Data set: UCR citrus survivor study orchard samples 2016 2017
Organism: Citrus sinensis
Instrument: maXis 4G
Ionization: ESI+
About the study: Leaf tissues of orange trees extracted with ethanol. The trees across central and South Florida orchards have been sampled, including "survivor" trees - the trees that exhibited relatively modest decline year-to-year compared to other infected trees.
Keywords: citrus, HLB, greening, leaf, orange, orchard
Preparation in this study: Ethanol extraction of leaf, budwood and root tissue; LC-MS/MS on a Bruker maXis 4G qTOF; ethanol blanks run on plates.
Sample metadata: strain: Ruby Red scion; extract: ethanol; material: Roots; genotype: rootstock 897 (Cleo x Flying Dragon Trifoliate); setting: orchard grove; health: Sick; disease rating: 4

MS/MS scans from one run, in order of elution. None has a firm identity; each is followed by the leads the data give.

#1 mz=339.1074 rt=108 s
- 91.0555 [4] (C7H7+)
- 119.0494 [13] (C8H7O+)
- 147.0219 [9]
- 147.0431 [100] (C9H7O2+)
- 148.0474 [18]
- 163.1481 [4]
- 176.0722 [7]
- 231.0176 [5]
- 318.3914 [4]
- 337.1049 [65]
-> [M+H]+ of C16H18O8; a weak lead is 4-P-Coumaroylquinic acid, O=C(C=Cc1ccc(O)cc1)OC1C(O)CC(O)(C(=O)O)CC1O or something close to it.
Structure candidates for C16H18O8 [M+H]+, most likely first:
  26% O=C(C=Cc1ccc(O)cc1)OC1CC(O)(C(=O)O)CC(O)C1O
  15% 4-P-Coumaroylquinic acid, O=C(C=Cc1ccc(O)cc1)OC1C(O)CC(O)(C(=O)O)CC1O
  5% O=C(C=Cc1ccc(O)cc1)OC1(C(=O)O)CC(O)C(O)C(O)C1
  4% O=C(C=Cc1ccc(O)cc1)OC(=O)C1(O)CC(O)C(O)C(O)C1
  50% not listed

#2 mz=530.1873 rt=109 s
- 129.0549 [4]
- 147.0462 [2]
- 193.0787 [3]
- 207.0504 [8] (C7H11O7+)
- 208.0720 [2]
- 222.0751 [100] (C11H12NO4+)
- 223.0780 [10]
- 384.1285 [20] (C17H22NO9+)
- 385.1319 [4]
- 530.1864 [6] (C23H32NO13+ precursor)
-> Ion C23H32NO13+, likely [M+H]+ of C23H31NO13; structure open.

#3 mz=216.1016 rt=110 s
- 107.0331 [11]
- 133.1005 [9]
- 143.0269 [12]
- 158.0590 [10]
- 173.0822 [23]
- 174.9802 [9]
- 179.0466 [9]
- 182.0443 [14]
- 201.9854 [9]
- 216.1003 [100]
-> Ion formula probably C13H14NO2+.

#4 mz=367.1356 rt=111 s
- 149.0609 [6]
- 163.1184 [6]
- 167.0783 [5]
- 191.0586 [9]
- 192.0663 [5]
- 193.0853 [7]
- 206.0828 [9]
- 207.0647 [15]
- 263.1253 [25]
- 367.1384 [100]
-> Ion formula probably C16H24NaO8+. This scan alone may not settle the call.

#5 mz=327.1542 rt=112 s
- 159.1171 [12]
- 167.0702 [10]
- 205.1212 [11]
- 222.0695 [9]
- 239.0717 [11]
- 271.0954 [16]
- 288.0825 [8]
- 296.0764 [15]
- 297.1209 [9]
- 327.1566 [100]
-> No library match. No confident formula. By mass alone: 159.1171 C12H15+.

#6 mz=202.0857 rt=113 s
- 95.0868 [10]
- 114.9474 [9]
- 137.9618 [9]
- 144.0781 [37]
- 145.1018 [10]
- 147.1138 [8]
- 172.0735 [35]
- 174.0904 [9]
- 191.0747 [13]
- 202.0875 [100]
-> The ion is C12H12NO2+. This scan alone may not settle the call.

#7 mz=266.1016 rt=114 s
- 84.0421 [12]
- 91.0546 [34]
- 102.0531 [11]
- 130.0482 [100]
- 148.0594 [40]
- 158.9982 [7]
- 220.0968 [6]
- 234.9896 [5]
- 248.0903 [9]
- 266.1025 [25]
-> The ion is C13H16NO5+. This scan alone may not settle the call.

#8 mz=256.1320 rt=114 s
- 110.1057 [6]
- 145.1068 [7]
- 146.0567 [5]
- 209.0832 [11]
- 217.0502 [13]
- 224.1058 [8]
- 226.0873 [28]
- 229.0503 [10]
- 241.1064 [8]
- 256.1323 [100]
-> The ion is C16H18NO2+. This scan alone may not settle the call.

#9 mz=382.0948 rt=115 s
- 191.0335 [16] (C10H7O4+)
- 203.0343 [16] (C11H7O4+)
- 205.0835 [9]
- 219.0630 [100] (C12H11O4+)
- 258.9882 [9] (C9H7O7S+)
- 261.0729 [37]
- 276.0885 [12]
- 283.1268 [10]
- 380.1784 [13]
- 382.0945 [33] (C17H20NO7S+ precursor)
-> Ion formula probably C17H20NO7S+. This scan alone may not settle the call.

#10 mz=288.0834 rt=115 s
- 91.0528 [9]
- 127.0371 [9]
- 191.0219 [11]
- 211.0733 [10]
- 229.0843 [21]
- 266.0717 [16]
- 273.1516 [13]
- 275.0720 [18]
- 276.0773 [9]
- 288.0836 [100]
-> The ion is C13H15NNaO5+. Another ion of the same compound would help confirm this.

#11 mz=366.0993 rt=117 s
- 116.0541 [12] (C5H10NS+)
- 121.0689 [14] (C5H13OS+)
- 152.0278 [11]
- 175.0389 [100] (C10H7O3+)
- 177.0542 [33] (C10H9O3+)
- 229.0849 [12] (C14H13O3+)
- 232.2098 [13]
- 245.0454 [11]
- 245.0808 [58] (C14H13O4+)
- 303.0385 [12]
-> Ion formula probably C17H20NO6S+. This scan alone may not settle the call.

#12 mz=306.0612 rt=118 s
- 173.0465 [27]
- 186.0564 [47]
- 214.0508 [92] (C12H8NO3+ loss of C2H4O4)
- 242.0445 [61] (C13H8NO4+ loss of CH2O2 + H2O)
- 244.0593 [51] (C13H10NO4+ loss of CH2O3)
- 260.0556 [81] (C13H10NO5+ loss of CH2O2)
- 288.0510 [100] (C14H10NO6+ loss of H2O)
- 289.0521 [19]
- 290.0807 [22]
- 306.0591 [69] (C14H12NO7+ precursor)
-> Ion C14H12NO7+, likely [M+H]+ of C14H11NO7; structure open.
Structure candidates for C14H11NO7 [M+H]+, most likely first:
  8% 2-[(8-methoxy-2-oxochromen-3-yl)amino]but-2-enedioic acid, COc1cccc2cc(NC(=CC(=O)O)C(=O)O)c(=O)oc12
  3% 2-[(6-methoxy-2-oxochromen-3-yl)amino]but-2-enedioic acid, COc1ccc2oc(=O)c(NC(=CC(=O)O)C(=O)O)cc2c1
  89% not listed

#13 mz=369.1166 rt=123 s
- 91.0529 [80] (C7H7+)
- 147.0411 [22]
- 175.0358 [35]
- 193.0832 [30]
- 203.0685 [64] (C12H11O3+)
- 207.0641 [23] (C11H11O4+)
- 235.0976 [36] (C13H15O4+)
- 327.1523 [19]
- 351.1072 [23] (C17H19O8+ loss of H2O)
- 369.1169 [100] (C17H21O9+ precursor)
-> Ion formula probably C17H21O9+.

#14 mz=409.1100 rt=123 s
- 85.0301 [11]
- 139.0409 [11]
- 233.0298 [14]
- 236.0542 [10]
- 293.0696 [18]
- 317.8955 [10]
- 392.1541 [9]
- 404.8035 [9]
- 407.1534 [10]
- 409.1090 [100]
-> Ion formula probably C17H22NaO10+. This scan alone may not settle the call.

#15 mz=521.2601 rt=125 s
- 149.0950 [30] (C10H13O+)
- 161.1328 [57] (C12H17+)
- 191.1468 [26]
- 201.1629 [24] (C15H21+)
- 209.1496 [32]
- 219.1734 [53] (C15H23O+)
- 220.1816 [22]
- 227.1665 [24]
- 237.1836 [100] (C15H25O2+)
- 519.2439 [22]
-> Ion formula probably C24H41O12+.
Structure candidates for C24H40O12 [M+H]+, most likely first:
  10% CC1=CC(=O)CC(C)(C)C1(O)CCC(C)OC1OC(COC2OC(CO)C(O)C2O)C(O)C(O)C1O
  90% not listed

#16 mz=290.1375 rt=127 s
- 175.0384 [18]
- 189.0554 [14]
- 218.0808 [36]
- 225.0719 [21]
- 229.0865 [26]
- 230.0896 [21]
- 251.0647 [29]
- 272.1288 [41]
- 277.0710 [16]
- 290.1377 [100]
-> Ion formula probably C16H20NO4+.

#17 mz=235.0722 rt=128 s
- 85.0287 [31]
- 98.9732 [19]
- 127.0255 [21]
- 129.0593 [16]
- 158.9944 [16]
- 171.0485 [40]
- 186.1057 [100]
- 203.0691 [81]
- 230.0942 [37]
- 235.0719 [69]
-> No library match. No confident formula. By mass alone: 85.0287 C4H5O2+.

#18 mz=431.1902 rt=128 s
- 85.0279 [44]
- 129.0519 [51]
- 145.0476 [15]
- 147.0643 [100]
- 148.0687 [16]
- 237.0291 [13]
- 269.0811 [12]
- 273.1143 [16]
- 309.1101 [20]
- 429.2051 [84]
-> Ion formula probably C20H31O10+. Some main peaks are unassigned, so the spectrum may be mixed.

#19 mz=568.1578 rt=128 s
- 179.0444 [39] (C8H7N2O3+)
- 219.0646 [90] (C12H11O4+)
- 220.0683 [38]
- 261.1280 [24]
- 291.0628 [13]
- 308.0876 [79] (C13H14N3O6+)
- 318.0883 [14] (C15H16N3O3S+)
- 337.1039 [56]
- 338.1034 [16]
- 568.1565 [100] (C24H30N3O11S+ precursor)
-> Ion C24H30N3O11S+, likely [M+H]+ of C24H29N3O11S; structure open. Class: Carboxylic acids and derivatives. This scan alone may not settle the call.
Structure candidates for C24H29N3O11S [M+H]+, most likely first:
  8% COc1cc2oc(=O)ccc2cc1C(SCC(NC(=O)CCC(N)C(=O)O)C(=O)NCC(=O)O)C(O)C(C)=O
  6% CC1(C)Oc2cc(O)c3ccc(=O)oc3c2C(SCC(NC(=O)CCC(N)C(=O)O)C(=O)NCC(=O)O)C1O (in silico)
  86% not listed

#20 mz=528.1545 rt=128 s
- 203.0691 [12] (C12H11O3+)
- 207.0516 [11]
- 222.0766 [100] (C11H12NO4+)
- 223.0782 [7]
- 229.0849 [18] (C14H13O3+)
- 245.0354 [7]
- 245.0801 [64] (C14H13O4+)
- 246.0858 [7]
- 247.0932 [13]
- 528.1541 [59] (C23H30NO11S+ precursor)
-> Ion C23H30NO11S+, likely [M+H]+ of C23H29NO11S; structure open. This scan alone may not settle the call.
Structure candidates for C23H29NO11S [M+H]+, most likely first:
  14% CC1(C)Oc2ccc3ccc(=O)oc3c2C(SCC(N)C(=O)O)C1OC1OC(CO)C(O)C(O)C1O (in silico)
  86% not listed

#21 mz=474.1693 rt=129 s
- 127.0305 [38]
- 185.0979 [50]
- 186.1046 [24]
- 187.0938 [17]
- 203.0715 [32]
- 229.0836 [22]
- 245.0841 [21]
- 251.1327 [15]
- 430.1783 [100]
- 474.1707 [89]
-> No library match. No confident formula. Precursor loses CO2 to 430.1783.

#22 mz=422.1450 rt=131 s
- 134.0589 [100] (C8H8NO+)
- 135.0639 [5]
- 145.0495 [5] (C6H9O4+)
- 188.0703 [9] (C11H10NO2+)
- 210.0946 [4]
- 242.1142 [15]
- 260.0907 [29] (C14H14NO4+)
- 260.1277 [12] (C15H18NO3+)
- 270.0781 [3]
- 422.1429 [10]
-> Ion formula probably C20H24NO9+. This scan alone may not settle the call.

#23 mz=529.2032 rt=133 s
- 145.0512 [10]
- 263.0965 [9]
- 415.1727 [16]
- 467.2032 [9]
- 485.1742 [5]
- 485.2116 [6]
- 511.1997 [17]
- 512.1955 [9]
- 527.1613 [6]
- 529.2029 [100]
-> Ion formula probably C26H34NaO10+.

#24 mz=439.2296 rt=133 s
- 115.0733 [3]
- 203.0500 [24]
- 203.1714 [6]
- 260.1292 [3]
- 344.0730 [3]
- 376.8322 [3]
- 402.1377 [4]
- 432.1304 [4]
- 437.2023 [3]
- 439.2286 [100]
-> Ion formula probably C21H36NaO8+.

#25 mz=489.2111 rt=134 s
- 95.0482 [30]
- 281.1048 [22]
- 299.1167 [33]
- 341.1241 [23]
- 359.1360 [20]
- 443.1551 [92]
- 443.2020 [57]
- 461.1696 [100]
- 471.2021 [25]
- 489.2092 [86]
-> Ion formula probably C26H33O9+. This scan alone may not settle the call. Some main peaks are unassigned, so the spectrum may be mixed.

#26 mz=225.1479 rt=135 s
- 95.0864 [26] (C7H11+)
- 123.0806 [27] (C8H11O+)
- 135.0823 [16]
- 147.1207 [23]
- 151.0753 [18] (C9H11O2+ loss of C4H10O)
- 161.1315 [20] (C12H17+ loss of CH2O2 + H2O)
- 179.1411 [54]
- 207.1377 [100] (C13H19O2+ loss of H2O)
- 208.1424 [23]
- 225.1494 [80] (C13H21O3+ precursor)
-> Ion C13H21O3+, likely [M+H]+ of C13H20O3; structure open. This scan alone may not settle the call.
Structure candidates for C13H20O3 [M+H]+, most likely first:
  18% Cadopherone D, CCC(C)C1=C2C(=O)OCC2C(C)C(C)O1
  9% CC(=O)C=CC12OC1(C)CC(O)CC2(C)C
  9% Cadopherone A, CCC(C)C1=C2C(=O)OC(C)C(C)C2CO1
  64% not listed

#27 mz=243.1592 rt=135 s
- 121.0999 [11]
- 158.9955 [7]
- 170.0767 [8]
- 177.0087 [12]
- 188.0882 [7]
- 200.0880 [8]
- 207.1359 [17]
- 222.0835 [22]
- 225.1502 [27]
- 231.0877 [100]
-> Ion formula probably C13H23O4+. This scan alone may not settle the call. Some main peaks are unassigned, so the spectrum may be mixed.

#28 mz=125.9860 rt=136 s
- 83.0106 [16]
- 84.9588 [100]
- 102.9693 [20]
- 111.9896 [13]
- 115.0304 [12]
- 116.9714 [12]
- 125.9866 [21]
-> Likely calcium adduct ion: CaC3H4NO2+.

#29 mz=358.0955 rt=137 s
- 149.0202 [3]
- 153.0668 [3]
- 177.0542 [100] (C10H9O3+)
- 178.0570 [7]
- 179.0276 [4]
- 179.0611 [5]
- 207.0740 [5]
- 219.0654 [12] (C12H11O4+)
- 221.0678 [6]
- 237.0739 [28] (C12H13O5+)
-> Ion formula probably C15H20NO7S+.

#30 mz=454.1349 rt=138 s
- 191.0560 [28] (C7H11O6+)
- 206.0791 [100] (C11H12NO3+)
- 207.0828 [4]
- 229.0860 [11] (C14H13O3+)
- 229.1656 [4]
- 263.0055 [4]
- 307.0641 [5] (C11H15O10+)
- 317.0612 [4]
- 319.0463 [4] (C15H11O8+)
- 366.1119 [5]
-> Ion C20H24NO11+, likely [M+H]+ of C20H23NO11; structure open. This scan alone may not settle the call.
Structure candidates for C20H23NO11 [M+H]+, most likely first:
  10% COc1cc(=O)n(C)c2c(OC3OC(COC(=O)CC(=O)O)C(O)C(O)C3O)cccc12 (in silico)
  90% not listed
